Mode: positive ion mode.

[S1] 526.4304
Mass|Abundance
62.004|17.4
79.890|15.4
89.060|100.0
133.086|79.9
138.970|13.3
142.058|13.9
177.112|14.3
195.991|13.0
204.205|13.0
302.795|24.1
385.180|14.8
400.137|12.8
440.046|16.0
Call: Ion C27H60NO8+, likely [M+NH4]+ of C27H56O8; structure open. Likely class: Organooxygen compounds. This scan alone may not settle the call. Eluted at 2.6 min. CE 30.
Ranked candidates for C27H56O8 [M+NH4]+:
- CCCCCCCCCCCCCOCCOCCOCCOCCOCCOCCOCCO 0.17
- CCCCCCCCCCCC(C)OCCOCCOCCOCCOCCOCCOCCO (in silico) 0.09
- other 0.74

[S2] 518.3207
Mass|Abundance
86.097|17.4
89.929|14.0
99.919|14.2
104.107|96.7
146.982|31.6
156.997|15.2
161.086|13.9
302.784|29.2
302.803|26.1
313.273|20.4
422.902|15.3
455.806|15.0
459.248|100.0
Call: A weak lead: LPC 16:0, C24H50NO7P, [M+Na]+. Eluted at 2.6 min. CE 30.

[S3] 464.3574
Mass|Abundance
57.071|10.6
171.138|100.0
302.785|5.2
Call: [M+NH4]+ of C24H46O7; a weak lead is Tetraethylene glycol di(2-ethylhexanoate), CCCCC(CC)C(=O)OCCOCCOCCOCCOC(=O)C(CC)CCCC or something close to it. Eluted at 2.6 min. CE 30.
Ranked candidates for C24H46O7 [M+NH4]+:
- Tetraethylene glycol di(2-ethylhexanoate), CCCCC(CC)C(=O)OCCOCCOCCOCCOC(=O)C(CC)CCCC 0.23
- CCCCCCCC(=O)OCCOCCOCCOCCOC(=O)C(CC)CCCC 0.03
- CC(C)CCCCC(=O)OCCOCCOCCOCCOC(=O)CCCCC(C)C 0.03
- other 0.71
Peaks:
- 57.071 C4H9+
- 171.138 C10H19O2+

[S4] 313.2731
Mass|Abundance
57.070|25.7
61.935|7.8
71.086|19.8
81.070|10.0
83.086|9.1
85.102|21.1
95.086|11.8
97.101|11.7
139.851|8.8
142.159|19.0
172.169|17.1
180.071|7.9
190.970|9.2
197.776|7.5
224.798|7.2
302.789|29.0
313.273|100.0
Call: Ion formula probably C19H37O3+. Eluted at 2.6 min. CE 30.

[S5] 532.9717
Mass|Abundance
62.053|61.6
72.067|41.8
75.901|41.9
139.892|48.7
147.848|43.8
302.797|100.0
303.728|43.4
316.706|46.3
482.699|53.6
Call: Reads as inorganic or metal-containing ion. Eluted at 2.6 min. CE 30.

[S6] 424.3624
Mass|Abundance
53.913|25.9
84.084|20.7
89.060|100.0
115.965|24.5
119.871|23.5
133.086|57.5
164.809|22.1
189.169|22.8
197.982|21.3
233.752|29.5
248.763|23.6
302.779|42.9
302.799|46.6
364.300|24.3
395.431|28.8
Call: No confident match or formula. Eluted at 2.6 min. CE 30.

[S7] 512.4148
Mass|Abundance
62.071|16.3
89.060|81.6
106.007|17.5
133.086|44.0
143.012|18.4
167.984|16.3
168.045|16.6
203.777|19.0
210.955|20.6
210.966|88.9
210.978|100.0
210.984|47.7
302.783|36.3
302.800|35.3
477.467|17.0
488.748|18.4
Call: No confident match or formula. Eluted at 2.6 min. CE 30.

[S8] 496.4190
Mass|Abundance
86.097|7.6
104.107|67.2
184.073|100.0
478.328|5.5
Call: No annotation. The spectrum may be mixed. Eluted at 2.6 min. CE 30.

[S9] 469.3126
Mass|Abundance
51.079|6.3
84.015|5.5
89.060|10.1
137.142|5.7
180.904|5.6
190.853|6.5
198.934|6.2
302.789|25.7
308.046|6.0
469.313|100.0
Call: Ion formula probably C24H46NaO7+. Another ion of the same compound would help confirm this. Eluted at 2.7 min. CE 30.

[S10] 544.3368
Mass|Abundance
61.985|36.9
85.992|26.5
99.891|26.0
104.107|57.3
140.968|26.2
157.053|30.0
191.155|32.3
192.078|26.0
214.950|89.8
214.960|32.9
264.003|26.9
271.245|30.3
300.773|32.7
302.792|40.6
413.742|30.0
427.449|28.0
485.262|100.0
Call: Ion formula C26H52NNaO7P+; adduct and structure open. Another ion of the same compound would help confirm this. Eluted at 2.7 min. CE 30.

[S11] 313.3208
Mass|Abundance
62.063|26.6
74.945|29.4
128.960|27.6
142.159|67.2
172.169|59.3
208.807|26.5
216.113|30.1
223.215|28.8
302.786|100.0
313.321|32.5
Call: Ion formula probably C19H41N2O+. The call may need more than this one scan. The spectrum may be mixed. Eluted at 2.7 min. CE 30.

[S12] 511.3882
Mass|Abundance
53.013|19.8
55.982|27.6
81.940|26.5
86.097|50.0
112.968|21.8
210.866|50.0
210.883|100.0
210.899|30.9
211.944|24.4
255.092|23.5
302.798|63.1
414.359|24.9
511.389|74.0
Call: Unknown. Eluted at 2.7 min. CE 30.

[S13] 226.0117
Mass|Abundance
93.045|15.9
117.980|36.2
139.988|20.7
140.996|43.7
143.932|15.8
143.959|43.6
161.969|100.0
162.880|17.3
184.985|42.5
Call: Reads as inorganic or metal-containing ion. The spectrum may be mixed. Eluted at 2.7 min. CE 30.

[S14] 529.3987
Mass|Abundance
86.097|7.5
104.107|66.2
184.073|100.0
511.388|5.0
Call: Ranked ion formulas (unconfirmed): C32H53N2O4+ (score 0.89, explains 75%). Top candidate: [M+H]+ of C32H52N2O4. If C32H53N2O4+: main product ions: 104.107 C5H14NO+, 86.097 C5H12N+. Eluted at 2.7 min. CE 30.

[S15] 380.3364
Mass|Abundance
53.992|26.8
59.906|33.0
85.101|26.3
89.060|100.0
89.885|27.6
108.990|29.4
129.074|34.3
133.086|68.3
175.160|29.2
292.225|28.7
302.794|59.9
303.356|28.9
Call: [M+NH4]+ of C20H42O5; a weak lead is 3,6,9,12-Tetraoxatetracosan-1-ol, CCCCCCCCCCCCOCCOCCOCCOCCO or something close to it. Eluted at 2.7 min. CE 30.

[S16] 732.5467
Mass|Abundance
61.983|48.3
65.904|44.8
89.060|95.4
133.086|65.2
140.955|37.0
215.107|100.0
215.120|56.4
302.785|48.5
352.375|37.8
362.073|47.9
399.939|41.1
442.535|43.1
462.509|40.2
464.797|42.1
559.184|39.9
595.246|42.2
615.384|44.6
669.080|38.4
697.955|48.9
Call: Ion formula probably C36H78NO13+. This scan alone may not settle the call. Some main peaks are unassigned, so the spectrum may be mixed. Eluted at 2.7 min. CE 30.

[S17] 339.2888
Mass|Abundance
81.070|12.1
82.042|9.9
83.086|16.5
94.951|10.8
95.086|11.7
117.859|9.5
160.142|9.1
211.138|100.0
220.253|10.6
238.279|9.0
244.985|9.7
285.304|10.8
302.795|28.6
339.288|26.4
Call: Ion formula probably C21H39O3+. May be an in-source fragment. Some main peaks are unassigned, so the spectrum may be mixed. Eluted at 2.8 min. CE 30.

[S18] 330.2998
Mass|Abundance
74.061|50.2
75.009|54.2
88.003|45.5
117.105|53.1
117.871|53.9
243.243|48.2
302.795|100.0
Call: Ion formula probably C19H40NO3+. Some main peaks are unassigned, so the spectrum may be mixed. Eluted at 2.8 min. CE 30.

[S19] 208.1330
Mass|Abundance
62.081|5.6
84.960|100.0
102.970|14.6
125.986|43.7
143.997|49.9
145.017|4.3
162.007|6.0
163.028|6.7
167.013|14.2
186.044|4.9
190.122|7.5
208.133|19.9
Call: Ion formula probably C12H18NO2+. The call may need more than this one scan. Some main peaks are unassigned, so the spectrum may be mixed. The spectrum may be mixed. Eluted at 2.8 min. CE 30.

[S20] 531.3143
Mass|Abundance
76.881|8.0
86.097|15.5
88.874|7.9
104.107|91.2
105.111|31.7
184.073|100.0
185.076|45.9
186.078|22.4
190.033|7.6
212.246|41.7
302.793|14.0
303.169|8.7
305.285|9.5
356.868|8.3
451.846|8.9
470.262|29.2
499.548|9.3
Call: No annotation. The spectrum may be mixed. Eluted at 2.8 min. CE 30.

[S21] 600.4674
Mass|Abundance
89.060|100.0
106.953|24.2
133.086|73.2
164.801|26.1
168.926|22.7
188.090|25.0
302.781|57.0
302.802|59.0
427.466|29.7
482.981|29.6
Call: [M+NH4]+ of C30H62O10; a weak lead is Polidocanol, CCCCCCCCCCCCOCCOCCOCCOCCOCCOCCOCCOCCOCCO or something close to it. Some main peaks are unassigned, so the spectrum may be mixed. Eluted at 2.8 min. CE 30.

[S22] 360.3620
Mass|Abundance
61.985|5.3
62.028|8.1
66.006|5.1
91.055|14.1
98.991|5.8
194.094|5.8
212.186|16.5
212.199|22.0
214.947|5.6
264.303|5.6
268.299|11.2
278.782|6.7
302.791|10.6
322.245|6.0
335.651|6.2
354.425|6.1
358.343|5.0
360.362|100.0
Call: Ion formula probably C25H46N+. Eluted at 2.8 min. CE 30.

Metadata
Acquired on: Thermo Q Exactive HF-X Orbitrap
Run type: pooled QC
Method: data-dependent MS2, positive mode
Sample: chromatography: Reversed phase; Thermo Accucore C30 (150 x 2.1mm,2.6um); material: Hep3B Cells
Study: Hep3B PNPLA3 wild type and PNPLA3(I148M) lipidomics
